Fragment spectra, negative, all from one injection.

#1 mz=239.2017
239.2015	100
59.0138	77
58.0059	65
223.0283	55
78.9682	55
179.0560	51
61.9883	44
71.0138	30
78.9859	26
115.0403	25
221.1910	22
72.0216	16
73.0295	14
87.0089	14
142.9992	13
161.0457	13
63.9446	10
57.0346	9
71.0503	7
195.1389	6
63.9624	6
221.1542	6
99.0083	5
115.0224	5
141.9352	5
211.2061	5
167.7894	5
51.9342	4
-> Ion formula C15H27O2-; adduct and structure open. Energy setting: 27.5.

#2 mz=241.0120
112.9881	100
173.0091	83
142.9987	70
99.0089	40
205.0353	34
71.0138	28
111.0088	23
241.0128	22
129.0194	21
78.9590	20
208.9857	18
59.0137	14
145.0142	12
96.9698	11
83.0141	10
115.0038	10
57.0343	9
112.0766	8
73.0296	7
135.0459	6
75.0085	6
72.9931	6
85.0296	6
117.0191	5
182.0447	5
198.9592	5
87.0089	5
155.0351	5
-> Best ion formula, uncertain: C6H10O8P-. The call may need more than this one scan. Confidence 0.73. Energy setting: 27.5.
Assigned peaks: 57.0343 = C3H5O-; 59.0137 = C2H3O2-; 71.0138 = C3H3O2-; 72.9931 = C2HO3-; 73.0296 = C3H5O2-; 75.0085 = C2H3O3-; 78.9590 = O3P-; 83.0141 = C4H3O2-; 85.0296 = C4H5O2-; 87.0089 = C3H3O3-; 96.9698 = H2O4P-; 99.0089 = C4H3O3-; 111.0088 = C5H3O3-; 112.9881 = C4HO4-; 115.0038 = C4H3O4-; 117.0191 = C4H5O4-; 129.0194 = C5H5O4-; 142.9987 = C5H3O5- loss of CH7O3P; 145.0142 = C5H5O5- loss of CH5O3P; 208.9857 = C5H6O7P- loss of CH4O; 241.0128 = C6H10O8P- precursor

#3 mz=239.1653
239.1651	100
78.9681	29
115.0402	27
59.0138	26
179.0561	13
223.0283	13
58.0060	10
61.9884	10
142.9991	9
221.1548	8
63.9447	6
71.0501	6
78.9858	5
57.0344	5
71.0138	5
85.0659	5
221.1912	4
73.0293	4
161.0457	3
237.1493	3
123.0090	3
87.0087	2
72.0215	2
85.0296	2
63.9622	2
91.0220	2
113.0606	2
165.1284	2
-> Ion formula C14H23O3-; adduct and structure open. Confidence 0.96. Energy setting: 27.5.
Assigned peaks: 57.0344 = C3H5O-; 59.0138 = C2H3O2-; 71.0138 = C3H3O2-; 71.0501 = C4H7O-; 73.0293 = C3H5O2-; 85.0296 = C4H5O2-; 85.0659 = C5H9O-; 87.0087 = C3H3O3-; 113.0606 = C6H9O2-; 115.0402 = C5H7O3-; 165.1284 = C11H17O- loss of C3H6O2; 221.1548 = C14H21O2- loss of H2O; 239.1651 = C14H23O3- precursor

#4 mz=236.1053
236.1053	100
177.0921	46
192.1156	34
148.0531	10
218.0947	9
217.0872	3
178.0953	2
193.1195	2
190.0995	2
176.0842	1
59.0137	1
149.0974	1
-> Mass differences fit H2O to 218.0947, CO2 to 192.1156. Energy setting: 27.5.

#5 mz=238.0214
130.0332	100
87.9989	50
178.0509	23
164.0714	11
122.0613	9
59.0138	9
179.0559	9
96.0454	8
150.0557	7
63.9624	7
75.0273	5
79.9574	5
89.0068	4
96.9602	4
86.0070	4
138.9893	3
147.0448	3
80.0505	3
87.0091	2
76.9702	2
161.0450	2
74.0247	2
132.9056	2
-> Best ion formula, uncertain: C7H12NO4S2-. Confidence 0.58. Energy setting: 27.5.
Assigned peaks: 59.0138 = C2H3O2-; 75.0273 = C3H7S-; 89.0068 = C3H5OS-; 96.0454 = C5H6NO-; 122.0613 = C7H8NO-; 130.0332 = C5H8NOS-

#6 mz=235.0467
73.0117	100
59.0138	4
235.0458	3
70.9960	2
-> Best ion formula, uncertain: C9H15O3S2-. Confidence 0.73. Energy setting: 27.5.
Assigned peaks: 59.0138 = C2H3O2-; 73.0117 = C3H5S-; 235.0458 = C9H15O3S2- precursor

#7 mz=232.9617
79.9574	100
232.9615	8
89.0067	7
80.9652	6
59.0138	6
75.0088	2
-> Best ion formula, uncertain: C4H9O5S3-. Confidence 0.76. Energy setting: 27.5.
Candidates for C3H8O3S3 [M+HCOO]-, with the chance of each: 2,3-Dimercapto-1-propanesulfonic acid, O=S(=O)(O)CC(S)CS 0.30; not listed 0.70
Assigned peaks: 59.0138 = C2H3O2-; 80.9652 = HO3S-; 89.0067 = C3H5OS-; 232.9615 = C4H9O5S3- precursor

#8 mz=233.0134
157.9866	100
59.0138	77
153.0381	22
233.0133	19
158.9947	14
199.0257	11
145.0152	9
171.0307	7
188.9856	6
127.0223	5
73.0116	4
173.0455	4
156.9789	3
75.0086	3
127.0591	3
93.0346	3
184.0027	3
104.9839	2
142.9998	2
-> Best ion formula, uncertain: C9H13OS3-. Confidence 0.79. Energy setting: 27.5.
Assigned peaks: 73.0116 = C3H5S-; 127.0223 = C6H7OS-; 145.0152 = C6H9S2- loss of C3H4OS; 153.0381 = C8H9OS- loss of CH4S2; 157.9866 = C6H6OS2-•; 158.9947 = C6H7OS2- loss of C3H6S; 171.0307 = C8H11S2- loss of CH2OS; 199.0257 = C9H11OS2- loss of H2S; 233.0133 = C9H13OS3- precursor

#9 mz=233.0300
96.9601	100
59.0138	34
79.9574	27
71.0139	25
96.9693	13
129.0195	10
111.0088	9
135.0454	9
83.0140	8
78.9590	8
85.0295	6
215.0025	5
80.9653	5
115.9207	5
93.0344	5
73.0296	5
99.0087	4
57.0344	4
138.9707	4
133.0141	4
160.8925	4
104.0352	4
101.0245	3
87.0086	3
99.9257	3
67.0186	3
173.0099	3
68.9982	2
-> C8H9O8-; most likely C8H10O8 as [M-H]-. No structure assigned. Energy setting: 27.5.

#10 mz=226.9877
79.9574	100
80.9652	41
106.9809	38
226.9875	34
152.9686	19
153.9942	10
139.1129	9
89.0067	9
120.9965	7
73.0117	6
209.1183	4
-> Best ion formula, uncertain: C6H11O3S3-. Confidence 0.74. Energy setting: 27.5.
Assigned peaks: 73.0117 = C3H5S-; 80.9652 = HO3S-; 89.0067 = C3H5OS-; 106.9809 = C2H3O3S-; 120.9965 = C3H5O3S-; 152.9686 = C3H5O3S2- loss of C3H6S; 226.9875 = C6H11O3S3- precursor

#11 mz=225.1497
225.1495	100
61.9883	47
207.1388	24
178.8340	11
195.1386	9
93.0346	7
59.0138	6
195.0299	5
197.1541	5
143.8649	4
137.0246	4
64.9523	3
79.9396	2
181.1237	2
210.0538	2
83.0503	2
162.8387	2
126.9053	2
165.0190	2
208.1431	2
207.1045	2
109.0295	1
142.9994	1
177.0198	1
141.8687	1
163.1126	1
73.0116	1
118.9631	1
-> Ion formula C13H21O3-; adduct and structure open. Energy setting: 27.5.

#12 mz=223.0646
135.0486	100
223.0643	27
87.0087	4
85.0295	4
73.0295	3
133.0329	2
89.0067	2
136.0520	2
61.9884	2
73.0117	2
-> Best ion formula, uncertain: C8H15O5S-. Confidence 0.66. Energy setting: 27.5.
Assigned peaks: 87.0087 = C3H3O3-; 135.0486 = C5H11O2S- loss of C3H4O3; 223.0643 = C8H15O5S- precursor

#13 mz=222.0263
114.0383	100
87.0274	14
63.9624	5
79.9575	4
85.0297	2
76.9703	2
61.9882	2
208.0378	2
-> Ranked ion formulas (unconfirmed): C7H12NO3S2-, score 0.86. If right, neutral C7H13NO3S2, [M-H]-. Under C7H12NO3S2-: fragments: 114.0383 C5H8NS-, 87.0274 C4H7S-. Energy setting: 27.5.

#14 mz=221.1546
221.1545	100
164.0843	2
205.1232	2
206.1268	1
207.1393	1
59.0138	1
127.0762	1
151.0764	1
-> Tentatively 2,5-Di-tert-butylhydroquinone, CC(C)(C)c1cc(O)c(C(C)(C)C)cc1O (C14H22O2, [M-H]-). Class: Benzene and substituted derivatives. Confidence 0.70. Energy setting: 27.5.
Candidates for C14H22O2 [M-H]-, with the chance of each: 2,5-Di-tert-butylhydroquinone, CC(C)(C)c1cc(O)c(C(C)(C)C)cc1O 0.70; 2,6-Di-tert-butylhydroquinone, CC(C)(C)c1cc(O)cc(C(C)(C)C)c1O 0.06; not listed 0.24
Assigned peaks: 59.0138 = C2H3O2-; 127.0762 = C7H11O2- loss of C7H10; 151.0764 = C9H11O2- loss of C5H10; 164.0843 = C10H12O2-•; 205.1232 = C13H17O2- loss of CH4; 207.1393 = C13H19O2- loss of CH2; 221.1545 = C14H21O2- precursor

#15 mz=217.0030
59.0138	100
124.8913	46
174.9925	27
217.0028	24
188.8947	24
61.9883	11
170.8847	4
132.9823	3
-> Mass differences fit C2H2O to 174.9925. By mass alone: 59.0138 C2H3O2-. Energy setting: 27.5.

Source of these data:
Organism listed for the study: Allium macrostemon
Mass spectrometer: Q Exactive
Study: Reference metabolome of Allium macrostemon, several tissues, redundant spectra removed
